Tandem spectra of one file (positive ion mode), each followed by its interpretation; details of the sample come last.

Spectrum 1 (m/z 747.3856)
(129.1075,8), (145.0656,4) C10H9O+, (146.0276,4), (147.1125,3), (148.1114,5), (185.1682,10),
(186.1689,7), (204.0845,3), (213.1565,7), (226.1100,3) C12H12N5+, (240.1407,5) C16H18NO+, (262.1404,24) C10H20N3O5+,
(263.1444,4), (389.1291,11), (391.1770,5), (432.9568,4), (448.1968,16), (499.2039,3),
(517.2250,5), (535.2313,26) C15H35N8O13+, (536.2375,7), (573.1937,3) C22H31N5O13+•, (601.2674,6) C28H37N6O9+, (630.3105,3) C26H44N7O11+,
(648.3193,7) C26H46N7O12+ (loss of C5H9NO), (729.3792,5) C31H53N8O12+ (loss of H2O), (730.3876,3) C31H54N8O12+•, (747.3893,100) C31H55N8O13+ (precursor)
C31H55N8O13+; most likely C31H54N8O13 as [M+H]+. No structure assigned. This scan alone may not settle the call. Estimated probability 0.72. RT = 2.0 min.
Ranked candidates for C31H54N8O13 [M+H]+: CC(C)CC(NC(=O)C(N)C(C)C)C(=O)NC(CO)C(=O)NCC(=O)NC(CCC(=O)O)C(=O)NC(CC(=O)O)C(=O)NC(CCCCN)C(=O)O 0.28; CCC(C)C(NC(=O)C(N)C(C)C)C(=O)NC(CO)C(=O)NCC(=O)NC(CCC(=O)O)C(=O)NC(CC(=O)O)C(=O)NC(CCCCN)C(=O)O (in silico) 0.06; CC(C)CC(NC(=O)C(N)C(C)C)C(=O)NC(CO)C(=O)NC(C)C(=O)NC(CC(=O)O)C(=O)NC(CC(=O)O)C(=O)NC(CCCCN)C(=O)O 0.03; other 0.63

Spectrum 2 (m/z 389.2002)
(86.1002,18), (99.0574,14), (102.0599,5), (102.0758,6), (114.0596,7), (115.0519,5),
(137.1108,5), (141.0688,16), (155.0841,5), (157.1372,19), (159.0799,100) C9H9N3+•, (160.0810,11),
(173.0956,9), (173.1281,6), (175.1182,9), (183.0788,5), (187.0730,24) C7H11N2O4+, (188.0786,10),
(195.0755,9), (196.0607,6) C9H10NO4+, (201.1265,10) C12H15N3+•, (203.1477,6), (204.1432,6), (209.0900,5) C5H13N4O5+,
(257.1042,7), (308.0184,5), (325.1096,6), (336.9193,5)
C16H29N4O7+; most likely C16H28N4O7 as [M+H]+. No structure assigned. This scan alone may not settle the call. Estimated probability 0.91. RT = 2.1 min

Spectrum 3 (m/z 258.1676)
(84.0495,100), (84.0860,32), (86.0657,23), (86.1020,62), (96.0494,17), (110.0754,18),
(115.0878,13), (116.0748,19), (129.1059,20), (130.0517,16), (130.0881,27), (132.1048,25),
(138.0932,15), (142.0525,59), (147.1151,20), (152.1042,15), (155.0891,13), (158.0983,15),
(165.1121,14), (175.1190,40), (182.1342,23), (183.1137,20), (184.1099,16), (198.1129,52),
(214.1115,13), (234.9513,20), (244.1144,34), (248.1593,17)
Best ion formula, uncertain: C13H24NO4+. The call may need more than this one scan. Much of the strong signal is not assigned to this ion. RT = 2.4 min

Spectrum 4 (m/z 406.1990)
(84.0867,15), (86.0993,10), (102.0581,10), (110.0742,27), (116.0762,12), (120.0830,25),
(129.1048,34), (130.0866,26) C6H12NO2+, (136.0799,10) C5H14NOS+, (141.0690,24), (142.0882,21), (144.1231,10),
(147.1130,36) C6H15N2O2+, (156.0791,14), (159.0789,21) C9H9N3+•, (169.0978,16) C8H13N2O2+, (171.0816,16) C12H11O+, (187.1094,100) C8H15N2O3+,
(188.0703,11), (213.0900,10), (215.1039,19) C9H15N2O4+, (216.0997,11) C8H14N3O4+, (226.1210,17), (226.1569,21) C11H20N3O2+,
(227.1061,12) C7H19N2O4S+, (244.1661,80) C11H22N3O3+, (259.1027,10), (358.1715,16)
Best ion formula, uncertain: C17H32N3O6S+. Estimated probability 0.52. RT = 2.5 min

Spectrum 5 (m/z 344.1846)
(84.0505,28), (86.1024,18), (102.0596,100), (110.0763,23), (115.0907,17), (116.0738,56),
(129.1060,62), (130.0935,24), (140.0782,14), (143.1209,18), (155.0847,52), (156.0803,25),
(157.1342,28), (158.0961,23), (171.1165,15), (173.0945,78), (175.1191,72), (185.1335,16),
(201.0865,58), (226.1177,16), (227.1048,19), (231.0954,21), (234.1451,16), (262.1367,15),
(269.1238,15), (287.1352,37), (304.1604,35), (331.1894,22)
Not annotated. RT = 2.4 min

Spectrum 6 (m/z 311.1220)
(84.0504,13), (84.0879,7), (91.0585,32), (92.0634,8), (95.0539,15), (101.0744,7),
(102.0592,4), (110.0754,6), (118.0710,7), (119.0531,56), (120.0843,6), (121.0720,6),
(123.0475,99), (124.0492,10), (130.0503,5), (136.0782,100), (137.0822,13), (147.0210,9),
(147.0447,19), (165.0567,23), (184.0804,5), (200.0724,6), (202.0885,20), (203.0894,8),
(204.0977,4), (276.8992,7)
Composition C14H19N2O6+; not identified further. This scan alone may not settle the call. Much of the strong signal is not assigned to this ion. RT = 1.5 min

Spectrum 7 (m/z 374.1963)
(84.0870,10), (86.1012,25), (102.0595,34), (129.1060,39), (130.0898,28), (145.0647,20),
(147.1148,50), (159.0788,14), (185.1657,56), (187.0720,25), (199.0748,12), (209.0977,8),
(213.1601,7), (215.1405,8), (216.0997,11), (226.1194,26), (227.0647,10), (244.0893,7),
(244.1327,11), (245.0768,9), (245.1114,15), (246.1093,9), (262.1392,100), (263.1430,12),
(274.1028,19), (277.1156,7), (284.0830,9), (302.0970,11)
Unknown. RT = 1.9 min

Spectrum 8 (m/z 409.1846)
(118.0681,5), (144.0833,9), (146.0626,51), (159.0942,5), (170.0623,4), (188.0716,100) C11H10NO2+,
(189.0748,10), (205.0984,7) C11H13N2O2+
C22H25N4O4+; most likely C22H24N4O4 as [M+H]+. No structure assigned. This scan alone may not settle the call. Estimated probability 0.88. RT = 2.2 min

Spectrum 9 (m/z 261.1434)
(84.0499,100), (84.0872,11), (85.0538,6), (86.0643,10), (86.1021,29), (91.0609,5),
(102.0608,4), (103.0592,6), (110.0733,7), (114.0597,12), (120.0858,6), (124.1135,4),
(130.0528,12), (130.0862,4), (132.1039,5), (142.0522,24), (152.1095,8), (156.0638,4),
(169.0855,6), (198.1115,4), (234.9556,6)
Best ion formula, uncertain: C11H21N2O5+. Much of the strong signal is not assigned to this ion. RT = 2.4 min

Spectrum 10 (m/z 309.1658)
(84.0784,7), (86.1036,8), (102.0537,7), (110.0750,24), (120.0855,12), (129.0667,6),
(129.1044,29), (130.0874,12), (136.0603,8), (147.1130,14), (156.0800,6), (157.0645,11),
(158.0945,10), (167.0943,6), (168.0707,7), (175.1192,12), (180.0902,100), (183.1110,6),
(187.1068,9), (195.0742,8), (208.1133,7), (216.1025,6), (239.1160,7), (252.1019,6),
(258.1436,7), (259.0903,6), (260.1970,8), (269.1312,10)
Precursor loses C6H12O6 to 129.1044. Fragments with one fitting formula: 147.1130 C6H15N2O2+, 130.0874 C6H12NO2+. RT = 2.3 min

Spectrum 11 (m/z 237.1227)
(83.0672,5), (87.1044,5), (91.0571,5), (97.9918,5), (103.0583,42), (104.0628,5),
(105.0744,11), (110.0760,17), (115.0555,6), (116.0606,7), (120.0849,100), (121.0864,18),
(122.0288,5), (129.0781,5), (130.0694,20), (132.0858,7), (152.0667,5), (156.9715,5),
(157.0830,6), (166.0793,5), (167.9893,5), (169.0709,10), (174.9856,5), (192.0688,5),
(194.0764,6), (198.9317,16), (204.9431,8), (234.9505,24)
C12H17N2O3+; most likely C12H16N2O3 as [M+H]+. No structure assigned. Much of the strong signal is not assigned to this ion. RT = 2.1 min

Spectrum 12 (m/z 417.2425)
(86.1024,57), (102.0583,18), (110.0758,11), (116.0764,32), (127.0544,17) C10H7+, (129.1067,16),
(136.0813,14), (138.0947,10), (143.1188,24) C7H15N2O+, (145.0639,15) C8H7N3+•, (147.1169,12) C11H15+, (156.1134,18) C7H14N3O+,
(157.1145,11), (158.0943,40), (159.0845,12), (166.0842,12), (173.1317,20), (175.1202,100) C6H15N4O2+,
(185.0991,15), (187.1072,12), (188.0707,36) C11H10NO2+, (197.1302,22) C10H17N2O2+, (201.1256,14), (224.1011,13),
(225.1237,15) C11H17N2O3+, (247.1296,10) C10H19N2O5+, (271.1752,16) C7H23N6O5+, (417.2463,35) C17H33N6O6+ (precursor)
Best ion formula, uncertain: C17H33N6O6+. Estimated probability 0.56. RT = 2.3 min.
Ranked candidates for C17H32N6O6 [M+H]+: CC(C)CC(NC(=O)CCC(N)C(=O)O)C(=O)NC(CCCN=C(N)N)C(=O)O 0.34; glutamylleucylarginine, CC(C)CC(NC(=O)C(N)CCC(=O)O)C(=O)NC(CCCN=C(N)N)C(=O)O 0.04; glutamylisoleucylarginine, CCC(C)C(NC(=O)C(N)CCC(=O)O)C(=O)NC(CCCN=C(N)N)C(=O)O 0.03; other 0.59

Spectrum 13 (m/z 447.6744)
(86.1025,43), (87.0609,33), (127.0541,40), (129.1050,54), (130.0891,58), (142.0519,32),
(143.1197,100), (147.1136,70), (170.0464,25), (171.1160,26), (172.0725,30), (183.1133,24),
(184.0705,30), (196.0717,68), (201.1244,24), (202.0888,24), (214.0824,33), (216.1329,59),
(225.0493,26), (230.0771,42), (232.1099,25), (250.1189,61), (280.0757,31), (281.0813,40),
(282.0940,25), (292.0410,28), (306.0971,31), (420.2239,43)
Fragments with one fitting formula: 147.1136 C6H15N2O2+, 127.0541 C10H7+. RT = 2.0 min

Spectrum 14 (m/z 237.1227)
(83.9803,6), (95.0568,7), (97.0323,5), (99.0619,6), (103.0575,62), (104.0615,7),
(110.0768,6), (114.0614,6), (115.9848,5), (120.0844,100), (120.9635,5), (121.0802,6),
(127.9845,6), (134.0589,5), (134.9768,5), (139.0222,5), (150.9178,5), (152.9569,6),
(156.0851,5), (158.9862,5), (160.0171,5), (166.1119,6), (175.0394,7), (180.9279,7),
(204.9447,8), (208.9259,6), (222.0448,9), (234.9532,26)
C12H17N2O3+; most likely C12H16N2O3 as [M+H]+. No structure assigned. Much of the strong signal is not assigned to this ion. RT = 1.4 min

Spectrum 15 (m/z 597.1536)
(97.0320,14), (129.1061,8), (136.0646,100), (137.0675,16), (147.1181,5) C11H15+, (169.1019,6),
(187.1066,4), (188.0715,9), (213.1236,4), (239.1155,5), (250.0916,12), (268.0981,9),
(330.0590,9), (348.0700,13), (462.0963,13) C17H17N7O7P+
Tentatively Nc1ncnc2c1ncn2C1OC(COP(=O)(O)OC2C(CO)OC(n3cnc4c(N)ncnc43)C2O)C(O)C1O or a related isomer (C20H25N10O10P, [M+H]+). Estimated probability 0.50. RT = 2.3 min.
Ranked candidates for C20H25N10O10P [M+H]+: Nc1ncnc2c1ncn2C1OC(COP(=O)(O)OC2C(CO)OC(n3cnc4c(N)ncnc43)C2O)C(O)C1O 0.23; Nc1ncnc2c1ncn2C1OC(COP(=O)(O)OC2C(O)C(CO)OC2n2cnc3c(N)ncnc32)C(O)C1O 0.20; Nc1ncnc2c1ncn2C1OC(COP(=O)(O)OCC2OC(n3cnc4c(N)ncnc43)C(O)C2O)C(O)C1O 0.07; Nc1ncnc2c1ncn2C1OC(CO)C(OP(=O)(O)OC2C(CO)OC(n3cnc4c(N)ncnc43)C2O)C1O 0.06; other 0.44

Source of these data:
Organism or sample type: Mus musculus
Mass spectrometer: maXis 4G
Study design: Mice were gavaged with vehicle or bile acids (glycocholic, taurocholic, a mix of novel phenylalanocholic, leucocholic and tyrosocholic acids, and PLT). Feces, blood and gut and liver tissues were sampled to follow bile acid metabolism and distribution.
Run details: material: ileum; treatment: PLT bile acid gavage; extract: methanol-water (7:3)
Dataset: Bile acids gavage experiment
Keywords: bile acids, mice
